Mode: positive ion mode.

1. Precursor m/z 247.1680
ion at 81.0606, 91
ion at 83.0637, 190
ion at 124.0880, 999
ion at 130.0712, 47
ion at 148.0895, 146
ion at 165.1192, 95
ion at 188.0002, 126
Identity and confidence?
Best ion formula, uncertain: C12H19N6+. This scan alone may not settle the call. Eluted at 257 s.
Annotated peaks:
  124.0880 = C6H10N3+

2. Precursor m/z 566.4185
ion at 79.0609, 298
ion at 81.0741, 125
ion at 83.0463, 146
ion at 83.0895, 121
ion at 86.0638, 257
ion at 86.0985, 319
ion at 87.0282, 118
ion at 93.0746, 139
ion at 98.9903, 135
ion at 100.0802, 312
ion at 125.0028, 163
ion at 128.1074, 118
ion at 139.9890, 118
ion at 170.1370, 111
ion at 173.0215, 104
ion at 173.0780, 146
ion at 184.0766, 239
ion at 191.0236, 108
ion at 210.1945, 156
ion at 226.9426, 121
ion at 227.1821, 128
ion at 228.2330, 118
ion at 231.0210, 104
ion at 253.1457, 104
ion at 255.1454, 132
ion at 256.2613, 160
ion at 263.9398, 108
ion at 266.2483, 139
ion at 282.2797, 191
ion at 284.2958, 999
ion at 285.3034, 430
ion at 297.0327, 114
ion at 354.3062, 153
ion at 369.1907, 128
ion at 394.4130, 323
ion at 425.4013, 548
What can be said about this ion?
Best ion formula, uncertain: C29H61NO7P+. Eluted at 259 s.

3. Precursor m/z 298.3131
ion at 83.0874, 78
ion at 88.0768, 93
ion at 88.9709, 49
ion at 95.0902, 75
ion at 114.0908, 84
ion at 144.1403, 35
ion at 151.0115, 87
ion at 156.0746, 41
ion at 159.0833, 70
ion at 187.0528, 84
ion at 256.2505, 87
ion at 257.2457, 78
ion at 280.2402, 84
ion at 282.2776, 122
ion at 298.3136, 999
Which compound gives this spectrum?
Best ion formula, uncertain: C19H40NO+. This scan alone may not settle the call. Eluted at 261 s.

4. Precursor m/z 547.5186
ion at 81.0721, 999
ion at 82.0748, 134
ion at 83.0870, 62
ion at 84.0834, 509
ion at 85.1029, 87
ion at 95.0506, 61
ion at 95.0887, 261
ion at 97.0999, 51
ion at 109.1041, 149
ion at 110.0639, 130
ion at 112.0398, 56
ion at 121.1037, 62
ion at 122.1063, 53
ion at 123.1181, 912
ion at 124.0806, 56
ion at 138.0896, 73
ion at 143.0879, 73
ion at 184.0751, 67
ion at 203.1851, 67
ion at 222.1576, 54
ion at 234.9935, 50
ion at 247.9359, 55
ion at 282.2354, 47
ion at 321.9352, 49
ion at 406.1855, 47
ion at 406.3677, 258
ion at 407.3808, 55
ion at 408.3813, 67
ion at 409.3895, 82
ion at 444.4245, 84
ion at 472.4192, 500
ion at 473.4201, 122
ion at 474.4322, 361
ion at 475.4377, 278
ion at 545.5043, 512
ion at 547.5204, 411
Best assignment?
Best ion formula, uncertain: C35H67N2O2+. Eluted at 266 s.

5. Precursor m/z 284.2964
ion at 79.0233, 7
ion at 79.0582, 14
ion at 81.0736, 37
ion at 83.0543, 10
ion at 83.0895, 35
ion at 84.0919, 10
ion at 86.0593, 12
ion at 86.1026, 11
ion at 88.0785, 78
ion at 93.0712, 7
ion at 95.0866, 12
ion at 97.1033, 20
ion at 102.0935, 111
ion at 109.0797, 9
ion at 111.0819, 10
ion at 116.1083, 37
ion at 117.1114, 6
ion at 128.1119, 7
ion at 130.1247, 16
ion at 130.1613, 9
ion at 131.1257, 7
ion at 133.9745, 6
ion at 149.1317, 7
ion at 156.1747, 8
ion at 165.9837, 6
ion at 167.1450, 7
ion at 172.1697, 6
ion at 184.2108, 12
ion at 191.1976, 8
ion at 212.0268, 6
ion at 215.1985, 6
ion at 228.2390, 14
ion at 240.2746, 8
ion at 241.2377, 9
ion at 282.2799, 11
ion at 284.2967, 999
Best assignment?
Likely formula C18H37NO ([M+H]+, ion C18H38NO+). Eluted at 270 s.

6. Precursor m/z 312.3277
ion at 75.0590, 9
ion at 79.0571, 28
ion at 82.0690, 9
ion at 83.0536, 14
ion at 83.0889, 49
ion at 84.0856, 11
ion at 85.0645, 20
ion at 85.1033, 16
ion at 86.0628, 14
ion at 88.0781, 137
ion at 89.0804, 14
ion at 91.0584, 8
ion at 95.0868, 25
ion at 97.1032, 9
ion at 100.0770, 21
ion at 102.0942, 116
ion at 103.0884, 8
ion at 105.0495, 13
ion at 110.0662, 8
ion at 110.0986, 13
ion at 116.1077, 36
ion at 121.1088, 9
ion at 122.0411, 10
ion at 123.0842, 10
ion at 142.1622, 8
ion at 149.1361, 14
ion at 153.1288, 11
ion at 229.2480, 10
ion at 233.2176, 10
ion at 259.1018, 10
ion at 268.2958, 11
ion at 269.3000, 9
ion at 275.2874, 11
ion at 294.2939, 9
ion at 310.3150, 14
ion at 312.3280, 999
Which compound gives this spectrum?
Likely formula C20H41NO ([M+H]+, ion C20H42NO+). Eluted at 281 s.

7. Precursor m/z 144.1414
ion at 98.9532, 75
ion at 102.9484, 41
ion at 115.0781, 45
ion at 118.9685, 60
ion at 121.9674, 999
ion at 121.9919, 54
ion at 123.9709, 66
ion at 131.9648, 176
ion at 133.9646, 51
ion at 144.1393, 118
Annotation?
Likely inorganic or metal-containing ion. Eluted at 284 s.

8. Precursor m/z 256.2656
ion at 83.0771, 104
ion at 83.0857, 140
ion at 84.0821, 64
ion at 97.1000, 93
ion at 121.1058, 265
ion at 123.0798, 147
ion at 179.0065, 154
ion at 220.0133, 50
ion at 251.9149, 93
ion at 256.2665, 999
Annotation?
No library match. No formula scored well. Low-mass fragments fit 84.0821 C5H10N+, 83.0857 C6H11+. Eluted at 285 s.

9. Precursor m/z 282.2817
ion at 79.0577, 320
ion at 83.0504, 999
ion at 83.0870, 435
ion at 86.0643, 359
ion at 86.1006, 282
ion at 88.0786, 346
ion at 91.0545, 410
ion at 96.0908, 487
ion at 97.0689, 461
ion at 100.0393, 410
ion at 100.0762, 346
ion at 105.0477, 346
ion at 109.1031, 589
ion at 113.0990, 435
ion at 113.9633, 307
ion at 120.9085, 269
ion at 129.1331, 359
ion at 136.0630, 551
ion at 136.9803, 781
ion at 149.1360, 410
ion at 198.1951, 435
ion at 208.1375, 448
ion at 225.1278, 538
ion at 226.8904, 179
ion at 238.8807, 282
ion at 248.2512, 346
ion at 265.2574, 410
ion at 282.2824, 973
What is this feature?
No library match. No formula scored well. Low-mass fragments fit 83.0504 C5H7O+. Eluted at 286 s.

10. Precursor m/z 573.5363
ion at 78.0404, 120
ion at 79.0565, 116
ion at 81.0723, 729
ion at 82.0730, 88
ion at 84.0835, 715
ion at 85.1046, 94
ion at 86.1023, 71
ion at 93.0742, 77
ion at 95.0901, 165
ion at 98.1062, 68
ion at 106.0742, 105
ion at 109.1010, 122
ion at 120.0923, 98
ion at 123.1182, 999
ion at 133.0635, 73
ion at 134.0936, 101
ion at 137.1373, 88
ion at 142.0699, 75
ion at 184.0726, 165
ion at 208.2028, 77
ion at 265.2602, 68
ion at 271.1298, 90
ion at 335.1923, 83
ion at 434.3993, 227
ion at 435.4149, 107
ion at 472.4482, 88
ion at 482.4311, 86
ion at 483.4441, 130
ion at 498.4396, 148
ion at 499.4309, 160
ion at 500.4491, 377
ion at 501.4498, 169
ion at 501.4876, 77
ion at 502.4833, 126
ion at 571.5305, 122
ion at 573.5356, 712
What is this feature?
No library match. No formula scored well. Low-mass fragments fit 123.1182 C9H15+, 109.1010 C8H13+. Eluted at 289 s.

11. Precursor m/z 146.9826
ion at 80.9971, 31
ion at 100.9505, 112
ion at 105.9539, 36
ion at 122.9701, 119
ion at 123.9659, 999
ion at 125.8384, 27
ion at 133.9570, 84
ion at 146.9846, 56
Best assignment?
Likely inorganic or metal-containing ion. Eluted at 297 s.

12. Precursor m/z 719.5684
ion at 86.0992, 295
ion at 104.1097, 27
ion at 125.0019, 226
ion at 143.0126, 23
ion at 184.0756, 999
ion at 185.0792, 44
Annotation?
Likely formula C39H79N2O7P ([M+H]+, ion C39H80N2O7P+). Eluted at 299 s.
Annotated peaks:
  184.0756 = C12H10NO+

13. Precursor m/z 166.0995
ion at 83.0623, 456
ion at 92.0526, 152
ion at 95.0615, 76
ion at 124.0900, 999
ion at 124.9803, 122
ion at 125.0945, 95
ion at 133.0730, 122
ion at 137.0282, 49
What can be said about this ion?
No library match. No formula scored well. Neutral losses: C2H2O to 124.0900. Low-mass fragments fit 95.0615 C5H7N2+. Eluted at 302 s.

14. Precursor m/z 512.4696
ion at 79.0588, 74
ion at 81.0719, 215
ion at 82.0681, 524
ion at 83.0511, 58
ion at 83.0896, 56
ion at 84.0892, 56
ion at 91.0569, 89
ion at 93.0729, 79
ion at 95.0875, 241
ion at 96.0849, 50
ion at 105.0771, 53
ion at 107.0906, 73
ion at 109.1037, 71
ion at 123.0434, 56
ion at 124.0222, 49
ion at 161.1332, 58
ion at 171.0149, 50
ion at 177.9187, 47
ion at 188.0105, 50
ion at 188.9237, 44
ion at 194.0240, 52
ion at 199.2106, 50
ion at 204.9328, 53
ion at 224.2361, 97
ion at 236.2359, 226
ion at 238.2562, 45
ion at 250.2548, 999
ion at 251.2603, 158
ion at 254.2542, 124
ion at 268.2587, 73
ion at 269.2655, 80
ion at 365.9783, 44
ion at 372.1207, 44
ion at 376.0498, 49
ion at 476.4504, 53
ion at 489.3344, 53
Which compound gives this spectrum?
Best ion formula, uncertain: C31H62NO4+. Eluted at 315 s.

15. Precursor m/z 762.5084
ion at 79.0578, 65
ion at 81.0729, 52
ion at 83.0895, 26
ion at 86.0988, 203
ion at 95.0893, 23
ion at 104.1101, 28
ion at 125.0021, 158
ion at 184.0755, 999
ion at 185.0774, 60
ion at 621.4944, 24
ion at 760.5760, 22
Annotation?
Best ion formula, uncertain: C41H74NNaO8P+. Likely class: Glycerophospholipids. Eluted at 317 s.
Annotated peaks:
  184.0755 = C12H10NO+

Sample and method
Acquired on: maXis
Sample metadata: run type: pooled QC
Title: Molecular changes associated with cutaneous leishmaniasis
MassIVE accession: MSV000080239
